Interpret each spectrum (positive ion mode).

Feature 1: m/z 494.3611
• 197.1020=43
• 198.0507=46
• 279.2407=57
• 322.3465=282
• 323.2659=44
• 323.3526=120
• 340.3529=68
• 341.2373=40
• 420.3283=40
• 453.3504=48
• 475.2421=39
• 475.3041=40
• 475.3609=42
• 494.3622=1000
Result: Best ion formula, uncertain: C25H53NO6P+. It comes off at 9.7 min.

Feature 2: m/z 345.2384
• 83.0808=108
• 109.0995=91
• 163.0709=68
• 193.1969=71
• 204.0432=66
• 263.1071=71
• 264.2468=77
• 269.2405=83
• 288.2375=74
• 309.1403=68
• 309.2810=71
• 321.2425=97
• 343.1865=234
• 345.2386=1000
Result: Composition C20H34NaO3+; not identified further. This ion alone may not settle the call. It comes off at 9.9 min.

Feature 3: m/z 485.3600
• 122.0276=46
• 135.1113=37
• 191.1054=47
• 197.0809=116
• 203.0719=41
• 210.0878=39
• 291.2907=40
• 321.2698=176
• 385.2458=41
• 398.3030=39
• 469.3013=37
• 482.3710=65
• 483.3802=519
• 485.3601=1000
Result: Low-mass fragments fit 135.1113 C5H15N2O2+. It comes off at 9.9 min.

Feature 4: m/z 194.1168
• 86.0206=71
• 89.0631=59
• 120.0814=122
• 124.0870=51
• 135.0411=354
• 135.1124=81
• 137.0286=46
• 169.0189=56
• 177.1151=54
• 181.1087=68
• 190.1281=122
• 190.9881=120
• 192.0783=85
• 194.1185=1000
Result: Likely formula C11H15NO2 ([M+H]+, ion C11H16NO2+). It comes off at 10.0 min.

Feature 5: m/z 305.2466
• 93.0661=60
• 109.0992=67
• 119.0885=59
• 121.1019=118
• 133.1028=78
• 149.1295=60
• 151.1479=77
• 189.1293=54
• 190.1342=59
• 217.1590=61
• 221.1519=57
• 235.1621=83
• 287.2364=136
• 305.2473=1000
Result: Composition C20H33O2+; not identified further. It comes off at 9.8 min.

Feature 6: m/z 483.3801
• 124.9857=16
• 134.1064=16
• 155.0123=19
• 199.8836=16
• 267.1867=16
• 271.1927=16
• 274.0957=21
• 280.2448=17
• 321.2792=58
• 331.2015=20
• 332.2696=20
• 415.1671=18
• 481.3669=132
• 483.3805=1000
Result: Best ion formula, uncertain: C30H52NaO3+. This scan alone may not settle the call. It comes off at 10.0 min.

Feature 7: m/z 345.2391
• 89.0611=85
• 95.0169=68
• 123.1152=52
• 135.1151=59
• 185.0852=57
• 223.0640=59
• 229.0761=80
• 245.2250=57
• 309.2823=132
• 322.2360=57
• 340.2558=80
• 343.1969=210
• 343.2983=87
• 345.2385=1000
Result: Composition C20H34NaO3+; not identified further. This ion alone may not settle the call. It comes off at 10.0 min.

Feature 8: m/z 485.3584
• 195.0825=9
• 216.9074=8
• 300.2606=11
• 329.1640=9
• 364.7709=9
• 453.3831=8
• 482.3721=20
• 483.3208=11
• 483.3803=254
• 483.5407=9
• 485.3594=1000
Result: Composition C29H50NaO4+; not identified further. This ion alone may not settle the call. It comes off at 10.1 min.

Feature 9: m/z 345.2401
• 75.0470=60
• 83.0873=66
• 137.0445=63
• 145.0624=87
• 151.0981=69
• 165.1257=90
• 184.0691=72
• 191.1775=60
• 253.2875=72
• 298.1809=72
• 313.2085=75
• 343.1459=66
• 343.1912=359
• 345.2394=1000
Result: Composition C20H34NaO3+; not identified further. This ion alone may not settle the call. It comes off at 9.8 min.

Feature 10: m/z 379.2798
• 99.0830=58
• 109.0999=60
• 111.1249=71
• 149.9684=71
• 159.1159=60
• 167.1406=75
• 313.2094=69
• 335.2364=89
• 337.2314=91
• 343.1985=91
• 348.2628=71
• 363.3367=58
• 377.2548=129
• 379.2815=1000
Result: Composition C21H40NaO4+; not identified further. This ion alone may not settle the call. It comes off at 9.8 min.

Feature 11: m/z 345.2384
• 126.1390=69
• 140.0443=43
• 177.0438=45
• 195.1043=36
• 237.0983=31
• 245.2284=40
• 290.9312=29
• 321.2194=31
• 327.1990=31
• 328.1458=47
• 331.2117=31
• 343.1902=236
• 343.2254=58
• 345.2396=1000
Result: Best ion formula, uncertain: C20H34NaO3+. This ion alone may not settle the call. It comes off at 9.9 min.

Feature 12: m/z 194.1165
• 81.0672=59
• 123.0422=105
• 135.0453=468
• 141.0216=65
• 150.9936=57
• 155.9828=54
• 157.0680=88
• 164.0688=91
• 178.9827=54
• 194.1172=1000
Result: Composition C11H16NO2+; not identified further. This scan alone may not settle the call. It comes off at 10.0 min.

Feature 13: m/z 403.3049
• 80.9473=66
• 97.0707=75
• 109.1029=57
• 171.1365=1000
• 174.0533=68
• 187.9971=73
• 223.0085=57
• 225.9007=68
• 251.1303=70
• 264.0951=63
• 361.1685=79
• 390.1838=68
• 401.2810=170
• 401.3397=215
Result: Tentatively Triethylene glycol bis(2-ethylhexanoate), CCCCC(CC)C(=O)OCCOCCOCCOC(=O)C(CC)CCCC or a related isomer (C22H42O6, [M+H]+). (p = 0.54). It comes off at 10.1 min.
Possible structures for C22H42O6 [M+H]+ (probability): Triethylene glycol bis(2-ethylhexanoate), CCCCC(CC)C(=O)OCCOCCOCCOC(=O)C(CC)CCCC: 10% | something else: 90%
Peak assignments: 171.1365: C10H19O2+

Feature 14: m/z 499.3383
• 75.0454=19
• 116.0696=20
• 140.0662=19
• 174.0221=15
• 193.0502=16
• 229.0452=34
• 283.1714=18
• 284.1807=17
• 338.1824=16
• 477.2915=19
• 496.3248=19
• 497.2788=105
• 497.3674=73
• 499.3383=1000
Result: Best ion formula, uncertain: C29H48NaO5+. This spectrum alone may not be enough to confirm it. It comes off at 9.9 min.

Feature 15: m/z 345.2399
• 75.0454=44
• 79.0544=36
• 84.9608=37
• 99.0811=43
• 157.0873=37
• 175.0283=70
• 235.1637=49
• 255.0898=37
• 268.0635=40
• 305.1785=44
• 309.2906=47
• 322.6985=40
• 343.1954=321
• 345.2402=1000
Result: Best ion formula, uncertain: C20H34NaO3+. This ion alone may not settle the call. It comes off at 9.8 min.

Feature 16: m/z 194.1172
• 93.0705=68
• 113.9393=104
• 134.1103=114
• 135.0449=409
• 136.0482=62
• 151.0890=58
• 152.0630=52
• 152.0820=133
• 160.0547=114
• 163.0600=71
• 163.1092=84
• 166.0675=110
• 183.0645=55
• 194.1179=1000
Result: Best ion formula, uncertain: C11H16NO2+. It comes off at 9.9 min.

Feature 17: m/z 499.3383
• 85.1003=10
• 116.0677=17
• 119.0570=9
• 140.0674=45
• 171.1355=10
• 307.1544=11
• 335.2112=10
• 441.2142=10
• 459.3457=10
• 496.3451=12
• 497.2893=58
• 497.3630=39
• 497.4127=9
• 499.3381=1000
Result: Low-mass fragments fit 85.1003 C6H13+. It comes off at 9.9 min.

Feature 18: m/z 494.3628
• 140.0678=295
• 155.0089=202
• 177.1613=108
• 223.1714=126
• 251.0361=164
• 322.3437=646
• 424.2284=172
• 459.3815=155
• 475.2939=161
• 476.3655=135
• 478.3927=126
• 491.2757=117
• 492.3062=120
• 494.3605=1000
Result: Best ion formula, uncertain: C25H53NO6P+. This scan alone may not settle the call. It comes off at 9.8 min.

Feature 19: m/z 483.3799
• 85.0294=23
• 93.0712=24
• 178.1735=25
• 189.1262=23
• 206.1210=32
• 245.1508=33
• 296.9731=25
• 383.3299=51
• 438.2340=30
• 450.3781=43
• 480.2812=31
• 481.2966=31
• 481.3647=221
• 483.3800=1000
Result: Best ion formula, uncertain: C30H52NaO3+. This scan alone may not settle the call. It comes off at 10.1 min.

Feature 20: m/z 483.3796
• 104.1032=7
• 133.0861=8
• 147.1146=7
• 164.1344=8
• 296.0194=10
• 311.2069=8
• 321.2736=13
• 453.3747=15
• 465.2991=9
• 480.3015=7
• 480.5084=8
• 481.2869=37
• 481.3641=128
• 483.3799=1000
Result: Best ion formula, uncertain: C30H52NaO3+. This scan alone may not settle the call. It comes off at 10.0 min.

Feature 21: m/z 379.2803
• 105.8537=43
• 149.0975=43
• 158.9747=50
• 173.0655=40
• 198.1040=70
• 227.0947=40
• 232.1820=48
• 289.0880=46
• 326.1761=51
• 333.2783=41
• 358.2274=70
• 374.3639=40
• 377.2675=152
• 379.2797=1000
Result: Composition C21H40NaO4+; not identified further. This ion alone may not settle the call. It comes off at 9.9 min.

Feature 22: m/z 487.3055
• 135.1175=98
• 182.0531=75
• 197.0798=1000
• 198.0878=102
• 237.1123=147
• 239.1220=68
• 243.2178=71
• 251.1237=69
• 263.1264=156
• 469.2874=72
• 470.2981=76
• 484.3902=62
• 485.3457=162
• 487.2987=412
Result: Best ion formula, uncertain: C29H43O6+. (p = 0.82). It comes off at 9.7 min.
Peak assignments: 487.2987: C29H43O6+ (precursor) | 263.1264: C15H19O4+ | 237.1123: C13H17O4+ | 197.0798: C10H13O4+ | 135.1175: C10H15+

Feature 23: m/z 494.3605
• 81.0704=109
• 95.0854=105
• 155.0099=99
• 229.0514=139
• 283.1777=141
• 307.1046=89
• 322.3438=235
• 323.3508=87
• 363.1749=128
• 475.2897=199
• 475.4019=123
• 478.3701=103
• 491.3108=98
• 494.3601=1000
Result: Composition C25H53NO6P+; not identified further. This scan alone may not settle the call. It comes off at 9.8 min.

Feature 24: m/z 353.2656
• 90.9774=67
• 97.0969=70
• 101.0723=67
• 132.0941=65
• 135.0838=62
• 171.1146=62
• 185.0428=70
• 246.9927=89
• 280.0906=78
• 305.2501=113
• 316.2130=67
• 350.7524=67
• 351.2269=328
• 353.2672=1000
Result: Best ion formula, uncertain: C19H38NaO4+. This ion alone may not settle the call. It comes off at 9.7 min.

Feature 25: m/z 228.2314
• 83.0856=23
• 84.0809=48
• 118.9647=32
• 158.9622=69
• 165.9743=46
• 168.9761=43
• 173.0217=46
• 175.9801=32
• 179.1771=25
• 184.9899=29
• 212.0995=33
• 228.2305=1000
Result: Best ion formula, uncertain: C14H30NO+. This scan alone may not settle the call. It comes off at 9.8 min.

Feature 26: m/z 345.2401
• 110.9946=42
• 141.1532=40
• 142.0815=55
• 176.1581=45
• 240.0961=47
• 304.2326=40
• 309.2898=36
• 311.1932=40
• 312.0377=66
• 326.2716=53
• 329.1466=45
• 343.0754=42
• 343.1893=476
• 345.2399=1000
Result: Best ion formula, uncertain: C20H34NaO3+. This ion alone may not settle the call. It comes off at 9.9 min.

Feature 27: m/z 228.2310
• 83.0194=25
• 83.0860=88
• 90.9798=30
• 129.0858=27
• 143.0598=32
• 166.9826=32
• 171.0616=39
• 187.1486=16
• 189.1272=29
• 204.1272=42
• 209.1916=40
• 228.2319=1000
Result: Best ion formula, uncertain: C14H30NO+. It comes off at 9.8 min.

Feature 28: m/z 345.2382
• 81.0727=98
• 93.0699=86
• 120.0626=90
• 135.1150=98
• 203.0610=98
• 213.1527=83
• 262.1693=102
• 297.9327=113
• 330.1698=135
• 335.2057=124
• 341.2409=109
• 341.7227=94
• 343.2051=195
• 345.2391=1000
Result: Composition C20H34NaO3+; not identified further. This ion alone may not settle the call. It comes off at 10.0 min.

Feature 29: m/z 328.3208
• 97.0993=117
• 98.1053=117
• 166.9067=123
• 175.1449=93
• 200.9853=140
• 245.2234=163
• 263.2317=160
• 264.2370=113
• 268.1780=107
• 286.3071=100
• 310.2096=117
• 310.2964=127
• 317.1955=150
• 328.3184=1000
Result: Best ion formula, uncertain: C20H42NO2+. Much of the strong signal is not assigned to this ion. It comes off at 10.1 min.

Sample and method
Species: Mus musculus
Instrument: maXis
Study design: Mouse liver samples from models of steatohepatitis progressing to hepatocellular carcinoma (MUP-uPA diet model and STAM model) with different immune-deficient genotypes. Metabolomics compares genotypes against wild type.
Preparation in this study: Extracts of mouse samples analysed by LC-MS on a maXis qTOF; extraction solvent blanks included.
Model: STAM
Genotype: Pigr knockout
Data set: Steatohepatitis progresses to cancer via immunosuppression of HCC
Tags: HCC, NAFLD, NASH
MassIVE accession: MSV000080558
